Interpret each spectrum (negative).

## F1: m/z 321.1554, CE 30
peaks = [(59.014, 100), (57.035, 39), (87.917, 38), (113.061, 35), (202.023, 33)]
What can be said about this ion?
Tentative composition C14H25O8-. Confidence 0.85. Observed at 14.7 min.
Peaks:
57.035 C3H5O-
59.014 C2H3O2-
113.061 C6H9O2-

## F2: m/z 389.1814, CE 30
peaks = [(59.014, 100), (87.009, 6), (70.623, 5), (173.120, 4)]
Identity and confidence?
Ion formula C18H29O9-; adduct and structure open. Confidence 0.90. The spectrum may be mixed. Observed at 14.7 min.
Peaks:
59.014 C2H3O2-
87.009 C3H3O3-

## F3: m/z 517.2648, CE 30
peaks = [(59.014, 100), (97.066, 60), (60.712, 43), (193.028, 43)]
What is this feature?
Tentative composition C25H41O11-. A better scan would help confirm this. Confidence 0.81. The spectrum may be mixed. Observed at 14.7 min.
Peaks:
59.014 C2H3O2-
97.066 C6H9O-

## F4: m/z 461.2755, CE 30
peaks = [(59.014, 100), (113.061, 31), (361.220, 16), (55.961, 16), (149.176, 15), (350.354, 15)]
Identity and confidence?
Tentative composition C23H41O9-. Another ion of the same compound would help confirm this. Confidence 0.64. The spectrum may be mixed. Observed at 14.8 min.
Peaks:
59.014 C2H3O2-
113.061 C6H9O2-

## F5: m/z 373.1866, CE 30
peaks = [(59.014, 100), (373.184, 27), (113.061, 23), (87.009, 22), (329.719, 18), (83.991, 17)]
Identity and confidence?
Tentative composition C18H29O8-. Confidence 0.81. Observed at 14.7 min.
Peaks:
59.014 C2H3O2-
87.009 C3H3O3-
113.061 C6H9O2-
373.184 precursor

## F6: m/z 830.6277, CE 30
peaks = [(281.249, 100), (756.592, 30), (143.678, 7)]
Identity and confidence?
A weak lead: PE O-40:2, C45H88NO7P, [M+HCOO]-. Confidence 0.65. Observed at 14.7 min.
Peaks:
281.249 C18H33O2-
756.592 C43H83NO7P-

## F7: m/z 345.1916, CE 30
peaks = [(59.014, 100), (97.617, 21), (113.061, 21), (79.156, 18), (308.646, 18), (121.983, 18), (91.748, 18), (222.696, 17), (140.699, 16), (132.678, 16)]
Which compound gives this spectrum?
Tentative composition C17H29O7-. Much of the strong signal is not assigned to this ion. The spectrum may be mixed. Observed at 14.8 min.

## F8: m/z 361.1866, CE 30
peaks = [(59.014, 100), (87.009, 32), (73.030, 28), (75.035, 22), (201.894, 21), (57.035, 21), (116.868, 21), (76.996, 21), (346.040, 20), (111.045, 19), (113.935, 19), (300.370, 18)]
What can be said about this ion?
Tentative composition C17H29O8-. Confidence 0.79. Observed at 14.7 min.
Peaks:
57.035 C3H5O-
59.014 C2H3O2-
73.030 C3H5O2-
87.009 C3H3O3-
111.045 C6H7O2-

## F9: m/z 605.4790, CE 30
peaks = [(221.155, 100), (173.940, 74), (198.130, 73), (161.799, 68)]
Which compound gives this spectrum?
Tentative composition C37H65O6-. A better scan would help confirm this. Much of the strong signal is not assigned to this ion. Observed at 14.7 min.

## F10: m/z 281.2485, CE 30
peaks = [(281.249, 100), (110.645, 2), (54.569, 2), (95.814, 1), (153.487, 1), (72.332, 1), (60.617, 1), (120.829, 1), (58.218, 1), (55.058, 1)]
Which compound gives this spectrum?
Tentative composition C18H33O2-. A better scan would help confirm this. Observed at 14.7 min.

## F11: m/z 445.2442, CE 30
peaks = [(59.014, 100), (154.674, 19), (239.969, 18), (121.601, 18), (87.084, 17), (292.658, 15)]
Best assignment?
Tentative composition C22H37O9-. A better scan would help confirm this. Confidence 0.79. The spectrum may be mixed. Observed at 14.7 min.
Peaks:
59.014 C2H3O2-

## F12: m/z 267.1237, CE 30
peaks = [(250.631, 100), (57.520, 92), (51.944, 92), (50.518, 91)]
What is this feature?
Tentative composition C14H19O5-. Another ion of the same compound would help confirm this. The spectrum may be mixed. Observed at 14.7 min.

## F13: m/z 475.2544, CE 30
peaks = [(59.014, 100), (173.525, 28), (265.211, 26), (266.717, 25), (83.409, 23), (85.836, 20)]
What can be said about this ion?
Tentative composition C23H39O10-. A better scan would help confirm this. Much of the strong signal is not assigned to this ion. Observed at 14.7 min.

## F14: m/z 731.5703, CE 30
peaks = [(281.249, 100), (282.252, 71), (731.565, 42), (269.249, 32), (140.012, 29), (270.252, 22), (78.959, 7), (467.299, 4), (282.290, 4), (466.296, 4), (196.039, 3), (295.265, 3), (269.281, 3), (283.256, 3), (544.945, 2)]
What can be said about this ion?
A weak lead: PE-Cer 38:1;O3, C40H81N2O7P, [M-H]-. Confidence 0.72. The spectrum may be mixed. Observed at 14.8 min.
Peaks:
78.959 O3P-
140.012 C2H7NO4P-
269.249 C17H33O2-
281.249 C18H33O2-
731.565 precursor

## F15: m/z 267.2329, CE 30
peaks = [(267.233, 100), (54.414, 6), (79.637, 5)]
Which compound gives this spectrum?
Ion formula C17H31O2-; adduct and structure open. A better scan would help confirm this. Observed at 14.7 min.

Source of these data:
Source: Caenorhabditis elegans
MS platform: Thermo Orbitrap ID-X Tribrid
Study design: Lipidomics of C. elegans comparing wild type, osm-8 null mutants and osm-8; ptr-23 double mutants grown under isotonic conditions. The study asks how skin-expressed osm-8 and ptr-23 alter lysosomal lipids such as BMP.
Run details: genotype: osm-8(dr170) ptr-23(dr180) double mutant; time: day 1 adult; medium: NGM plates with OP50, 51 mM NaCl; method: negative mode lipidomics, C18; material: whole worms (day 1 adults)
Data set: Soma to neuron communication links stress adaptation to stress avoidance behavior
